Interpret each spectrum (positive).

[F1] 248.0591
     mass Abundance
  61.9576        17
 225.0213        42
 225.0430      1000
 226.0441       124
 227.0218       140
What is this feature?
Likely siloxane background ion. Confidence 0.95. RT 658 s.

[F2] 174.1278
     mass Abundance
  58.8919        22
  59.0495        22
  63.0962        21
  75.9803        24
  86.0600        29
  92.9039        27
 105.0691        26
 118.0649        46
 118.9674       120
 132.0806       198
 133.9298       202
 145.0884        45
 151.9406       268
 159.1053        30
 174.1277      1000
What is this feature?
Ion formula probably C12H16N+. A better scan would help confirm this. RT 656 s.

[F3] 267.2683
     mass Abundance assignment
  55.0548        39
  57.0704       142   C4H9+
  67.0547        38
  69.0703       153 C5H9+ (C13H26O lost)
  71.0859        95 C5H11+ (C13H24O lost)
  81.0701       255 C6H9+ (C12H26O lost)
  83.0857       150 C6H11+ (C12H24O lost)
  95.0856       303 C7H11+ (C11H24O lost)
  97.1014       147 C7H13+ (C11H22O lost)
  98.9842      1000
 109.1013       222 C8H13+ (C10H22O lost)
 111.1168        33
 123.1170       122 C9H15+ (C9H20O lost)
 140.9601        67
 158.9701        90
 244.9816       133
 262.9916        35
 267.2679        90 C18H35O+ (precursor)
Which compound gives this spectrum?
Ion C18H35O+, likely [M+H]+ of C18H34O; structure open. Confidence 0.78. RT 646 s.

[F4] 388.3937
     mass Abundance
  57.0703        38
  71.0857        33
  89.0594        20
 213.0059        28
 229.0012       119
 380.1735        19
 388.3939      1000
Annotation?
Ion formula probably C27H50N+. RT 652 s.

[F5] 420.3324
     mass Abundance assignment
  57.0704       220   C4H9+
  69.0449        23
  71.0857        40  C5H11+
  85.1012        19
  89.0593       116
 133.0861        25
 171.1380      1000 C10H19O2+
 172.1403        48
 263.2477        27
 375.3835        23
Which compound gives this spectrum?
Likely Triethylene glycol bis(2-ethylhexanoate), CCCCC(CC)C(=O)OCCOCCOCCOC(=O)C(CC)CCCC (C22H42O6, [M+NH4]+). Confidence 0.85. RT 645 s.
Candidates for C22H42O6 [M+NH4]+, with the chance of each: Triethylene glycol bis(2-ethylhexanoate), CCCCC(CC)C(=O)OCCOCCOCCOC(=O)C(CC)CCCC (85%); something else (15%)

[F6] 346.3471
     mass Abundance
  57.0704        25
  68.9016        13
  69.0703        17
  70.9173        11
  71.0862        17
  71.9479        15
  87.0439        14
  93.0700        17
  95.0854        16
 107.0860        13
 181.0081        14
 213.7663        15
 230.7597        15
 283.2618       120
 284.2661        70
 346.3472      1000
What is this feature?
Fragments with one fitting formula: 107.0860 C8H11+, 95.0854 C7H11+, 93.0700 C7H9+, 87.0439 C4H7O2+, 71.0862 C5H11+, 69.0703 C5H9+, 57.0704 C4H9+. No confident formula. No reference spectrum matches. RT 644 s.

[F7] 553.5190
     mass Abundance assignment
  55.0548        57   C4H7+
  57.0704       165   C4H9+
  69.0703       205   C5H9+
  71.0858       137  C5H11+
  81.0703       138   C6H9+
  83.0858        69  C6H11+
  89.0598       204
  93.0699        58   C7H9+
  95.0856       134  C7H11+
  97.1012        61  C7H13+
 109.1014        39
 121.1014        55  C9H13+
 135.1167        50 C10H15+
 162.1869        33
 281.2470       191 C18H33O2+
 309.2784      1000 C20H37O2+
 310.2803        62
 413.3709        33
What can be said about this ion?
Ion formula probably C35H69O4+. Confidence 0.61. RT 650 s.

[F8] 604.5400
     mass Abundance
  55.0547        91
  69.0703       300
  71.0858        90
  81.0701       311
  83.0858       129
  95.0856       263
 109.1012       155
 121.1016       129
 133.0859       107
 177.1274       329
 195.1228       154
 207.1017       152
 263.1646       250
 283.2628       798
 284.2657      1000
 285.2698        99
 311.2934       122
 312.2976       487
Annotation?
Fragments with one fitting formula: 133.0859 C6H13O3+, 121.1016 C9H13+, 109.1012 C8H13+, 95.0856 C7H11+, 83.0858 C6H11+, 81.0701 C6H9+, 71.0858 C5H11+, 69.0703 C5H9+, 55.0547 C4H7+. No confident formula. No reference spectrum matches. RT 661 s.

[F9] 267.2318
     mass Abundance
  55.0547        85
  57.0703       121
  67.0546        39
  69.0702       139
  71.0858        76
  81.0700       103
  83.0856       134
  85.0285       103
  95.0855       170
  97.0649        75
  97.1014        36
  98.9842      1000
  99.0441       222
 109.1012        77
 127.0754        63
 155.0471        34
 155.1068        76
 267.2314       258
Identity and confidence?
Ion C17H31O2+, likely [M+H]+ of C17H30O2; structure open. RT 643 s.

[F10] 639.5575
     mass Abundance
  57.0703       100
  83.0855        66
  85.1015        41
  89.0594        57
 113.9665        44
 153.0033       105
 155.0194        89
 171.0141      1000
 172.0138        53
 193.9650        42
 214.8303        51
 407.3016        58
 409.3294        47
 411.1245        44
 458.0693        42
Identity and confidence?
Fragments with one fitting formula: 89.0594 C4H9O2+, 83.0855 C6H11+, 57.0703 C4H9+. No confident formula. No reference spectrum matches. RT 660 s.

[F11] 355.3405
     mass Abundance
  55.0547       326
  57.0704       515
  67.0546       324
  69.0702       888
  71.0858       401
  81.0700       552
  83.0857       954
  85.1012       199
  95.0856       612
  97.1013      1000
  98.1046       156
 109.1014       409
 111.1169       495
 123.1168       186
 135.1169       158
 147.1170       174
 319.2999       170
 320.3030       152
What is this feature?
Ion formula probably C22H44NO2+. The selected precursor is its M+1 isotope peak. Confidence 0.82. RT 646 s.

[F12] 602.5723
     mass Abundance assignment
  57.0703       122   C4H9+
  69.0702        52   C5H9+
  71.0859       183  C5H11+
  81.0700        52   C6H9+
  83.0855        56  C6H11+
  85.1012        33
  89.0599       141
  95.0856       110  C7H11+
 109.1011        44  C8H13+
 133.0860        38
 178.0729        33
 269.2471       454 C17H33O2+
 283.2630       287 C18H35O2+
 297.2782      1000 C19H37O2+
 297.3096        50
 298.2826        58
 310.8828        34
 311.2940        63 C20H39O2+
Identity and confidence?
Ion formula probably C36H76NO5+. Confidence 0.58. RT 651 s.
Candidates for C36H72O5 [M+NH4]+, with the chance of each: 2-[2-(2-tetradecoxyethoxy)ethoxy]ethyl hexadecanoate, CCCCCCCCCCCCCCCC(=O)OCCOCCOCCOCCCCCCCCCCCCCC (38%); 2-[2-(2-dodecoxyethoxy)ethoxy]ethyl octadecanoate, CCCCCCCCCCCCCCCCCC(=O)OCCOCCOCCOCCCCCCCCCCCC (5%); 9,10-dihydroxyoctadecyl 12-hydroxyoctadecanoate, CCCCCCCCC(O)C(O)CCCCCCCCOC(=O)CCCCCCCCCCC(O)CCCCCC (4%); something else (53%)

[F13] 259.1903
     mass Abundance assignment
  55.0548       129   C4H7+
  57.0704       265   C4H9+
  59.0496        11
  71.0858       293 C5H11+ (C9H16O4 lost)
  83.0492       130 C5H7O+ (C9H20O3 lost)
 101.0597       931 C5H9O2+ (C9H18O2 lost)
 102.0627        20
 111.0441       945 C6H7O2+ (C8H20O2 lost)
 112.0473        29
 129.0546      1000 C6H9O3+ (C8H18O lost)
 130.0579        26
 147.0652       588 C6H11O4+ (C8H16 lost)
Annotation?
Likely Mono(2-ethylhexyl) adipate, CCCCC(CC)COC(=O)CCCCC(=O)O or a close isomer (C14H26O4, [M+H]+). Likely class: Fatty Acyls. Confidence 0.83. RT 656 s.
Candidates for C14H26O4 [M+H]+, with the chance of each: Mono(2-ethylhexyl) adipate, CCCCC(CC)COC(=O)CCCCC(=O)O (20%); Diisobutyl adipate, CC(C)COC(=O)CCCCC(=O)OCC(C)C (4%); something else (76%)

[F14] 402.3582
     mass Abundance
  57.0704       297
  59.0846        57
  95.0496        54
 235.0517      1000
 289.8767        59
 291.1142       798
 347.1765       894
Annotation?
Fragments with one fitting formula: 95.0496 C6H7O+, 57.0704 C4H9+. No confident formula. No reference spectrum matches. RT 657 s.

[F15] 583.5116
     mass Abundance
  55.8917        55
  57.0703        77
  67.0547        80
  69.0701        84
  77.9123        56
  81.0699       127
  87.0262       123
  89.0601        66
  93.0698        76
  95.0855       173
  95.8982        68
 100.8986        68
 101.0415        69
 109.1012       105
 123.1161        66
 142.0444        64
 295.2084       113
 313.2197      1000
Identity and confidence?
Fragments with one fitting formula: 109.1012 C8H13+, 95.0855 C7H11+, 93.0698 C7H9+, 89.0601 C4H9O2+, 81.0699 C6H9+, 69.0701 C5H9+, 67.0547 C5H7+, 57.0703 C4H9+. Candidate ion formulas, none certain: C36H71O3S+, score 0.09. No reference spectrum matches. RT 652 s.

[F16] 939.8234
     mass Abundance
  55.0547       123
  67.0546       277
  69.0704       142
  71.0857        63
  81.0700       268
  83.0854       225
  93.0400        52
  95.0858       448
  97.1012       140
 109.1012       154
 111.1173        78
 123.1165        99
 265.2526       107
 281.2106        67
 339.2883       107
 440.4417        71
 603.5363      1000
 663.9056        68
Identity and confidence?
Fragments with one fitting formula: 123.1165 C9H15+, 111.1173 C8H15+, 109.1012 C8H13+, 97.1012 C7H13+, 95.0858 C7H11+, 83.0854 C6H11+, 81.0700 C6H9+, 71.0857 C5H11+, 69.0704 C5H9+, 67.0546 C5H7+, 55.0547 C4H7+. No confident formula. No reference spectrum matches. RT 658 s.

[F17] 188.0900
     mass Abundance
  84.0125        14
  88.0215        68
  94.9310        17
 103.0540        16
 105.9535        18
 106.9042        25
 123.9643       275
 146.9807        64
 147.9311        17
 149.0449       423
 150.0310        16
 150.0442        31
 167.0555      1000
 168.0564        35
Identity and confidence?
Likely siloxane background ion. Confidence 0.95. RT 661 s.

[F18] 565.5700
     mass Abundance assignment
  57.0703       263   C4H9+
  69.0702        88   C5H9+
  71.0858        87  C5H11+
  81.0698       194   C6H9+
  83.0856        75  C6H11+
  95.0857       237  C7H11+
  97.1010        80  C7H13+
 109.1017        48  C8H13+
 131.9305        41
 168.8372        49
 267.2657        58
 281.2948       345 C18H37N2+
 282.2784      1000 C18H36NO+
 299.3050       265 C18H39N2O+
 309.3259       278 C20H41N2+
 310.3094       927 C20H40NO+
 311.3131        47
 327.3348        89
Annotation?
Tentatively N-[2-(hexadecanoylamino)ethyl]octadecanamide, CCCCCCCCCCCCCCCCCC(=O)NCCNC(=O)CCCCCCCCCCCCCCC or a related isomer (C36H72N2O2, [M+H]+). Confidence 0.52. RT 651 s.
Candidates for C36H72N2O2 [M+H]+, with the chance of each: N-[2-(hexadecanoylamino)ethyl]octadecanamide, CCCCCCCCCCCCCCCCCC(=O)NCCNC(=O)CCCCCCCCCCCCCCC (42%); something else (58%)

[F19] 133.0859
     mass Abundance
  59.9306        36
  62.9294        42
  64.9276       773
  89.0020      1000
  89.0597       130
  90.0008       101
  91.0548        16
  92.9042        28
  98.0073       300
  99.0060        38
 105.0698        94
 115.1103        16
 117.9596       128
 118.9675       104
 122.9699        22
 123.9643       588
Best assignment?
The ion is C6H13O3+. May be an in-source fragment. Much of the strong signal is not assigned to this ion. RT 660 s.

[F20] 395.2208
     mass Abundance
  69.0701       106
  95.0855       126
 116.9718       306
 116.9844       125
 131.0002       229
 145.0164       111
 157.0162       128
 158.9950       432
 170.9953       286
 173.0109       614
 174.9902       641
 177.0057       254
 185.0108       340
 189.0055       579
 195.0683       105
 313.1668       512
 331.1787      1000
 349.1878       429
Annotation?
Fragments with one fitting formula: 95.0855 C7H11+, 69.0701 C5H9+. No confident formula. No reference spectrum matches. RT 649 s.

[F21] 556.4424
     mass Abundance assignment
  57.0704       274   C4H9+
  71.0858       222  C5H11+
  73.0649        53  C4H9O+
  79.9848        45
  81.0698        40   C6H9+
  83.0856        44  C6H11+
  85.1011       191  C6H13+
  87.0439        71 C4H7O2+
  89.0598      1000 C4H9O2+
  97.0646        39
 133.0860       503 C6H13O3+
 143.9503        47
 177.1125        92 C8H17O4+
 188.2155        45
 422.0816        51
Annotation?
Tentatively Octaethylene glycol monododecyl ether, CCCCCCCCCCCCOCCOCCOCCOCCOCCOCCOCCOCCO or a related isomer (C28H58O9, [M+NH4]+). Likely class: Organooxygen compounds. Confidence 0.53. RT 641 s.
Candidates for C28H58O9 [M+NH4]+, with the chance of each: Octaethylene glycol monododecyl ether, CCCCCCCCCCCCOCCOCCOCCOCCOCCOCCOCCOCCO (43%); something else (57%)

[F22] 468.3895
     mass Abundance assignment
  57.0704       360   C4H9+
  69.0702        61   C5H9+
  71.0859       328  C5H11+
  73.0651        42  C4H9O+
  81.0703        37
  85.1013       222  C6H13+
  87.0439        52 C4H7O2+
  89.0598      1000
  95.0856        89  C7H11+
  97.1013        41  C7H13+
 109.1012        65  C8H13+
 133.0859       542
 159.8709        35
 177.1121        85
 262.2451        37
 283.1740       169 C12H27O7+ (C12H27N lost)
 329.9025        44
 451.3617        55 C24H51O7+ (NH3 lost)
Which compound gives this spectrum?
Tentatively Hexaethylene glycol monododecyl ether, CCCCCCCCCCCCOCCOCCOCCOCCOCCOCCO or a related isomer (C24H50O7, [M+NH4]+). Likely class: Organooxygen compounds. Confidence 0.53. RT 642 s.
Candidates for C24H50O7 [M+NH4]+, with the chance of each: Hexaethylene glycol monododecyl ether, CCCCCCCCCCCCOCCOCCOCCOCCOCCOCCO (45%); something else (55%)

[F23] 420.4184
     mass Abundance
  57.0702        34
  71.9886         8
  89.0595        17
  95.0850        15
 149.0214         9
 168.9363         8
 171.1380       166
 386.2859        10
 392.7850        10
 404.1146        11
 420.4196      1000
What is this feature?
Fragments with one fitting formula: 95.0850 C7H11+, 89.0595 C4H9O2+, 57.0702 C4H9+. No confident formula. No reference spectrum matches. RT 648 s.

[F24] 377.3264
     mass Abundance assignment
  57.0704       357   C4H9+
  69.0702        58   C5H9+
  71.0858       293  C5H11+
  73.0650        37
  81.0699        46   C6H9+
  83.0856        46  C6H11+
  85.1013       178  C6H13+
  89.0597      1000
  95.0854        55  C7H11+
  97.1010        65  C7H13+
 107.0700        59 C4H11O3+
 133.0860       326
 151.0964        57 C6H15O4+
 156.1383        47
 177.1118        42
 195.1222       151 C8H19O5+ (C13H26 lost)
 345.1915        92
 377.3223        53 C21H45O5+ (precursor)
Which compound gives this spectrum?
Tentatively 2-[2-[2-(2-tridecoxyethoxy)ethoxy]ethoxy]ethanol, CCCCCCCCCCCCCOCCOCCOCCOCCO or a related isomer (C21H44O5, [M+H]+). Confidence 0.52. RT 644 s.
Candidates for C21H44O5 [M+H]+, with the chance of each: 2-[2-[2-(2-tridecoxyethoxy)ethoxy]ethoxy]ethanol, CCCCCCCCCCCCCOCCOCCOCCOCCO (37%); something else (63%)

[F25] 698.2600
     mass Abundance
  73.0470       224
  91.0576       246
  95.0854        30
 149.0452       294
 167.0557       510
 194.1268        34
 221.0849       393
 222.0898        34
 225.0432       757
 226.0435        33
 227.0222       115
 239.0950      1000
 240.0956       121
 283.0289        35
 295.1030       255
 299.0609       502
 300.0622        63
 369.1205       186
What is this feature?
Likely siloxane background ion. Confidence 0.95. RT 653 s.

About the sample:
Instrument: Q Exactive
Sample metadata: run type: blank
Data set: ABX 3D Mouse Plates 22-28
Tags: 3DMouse
Accession: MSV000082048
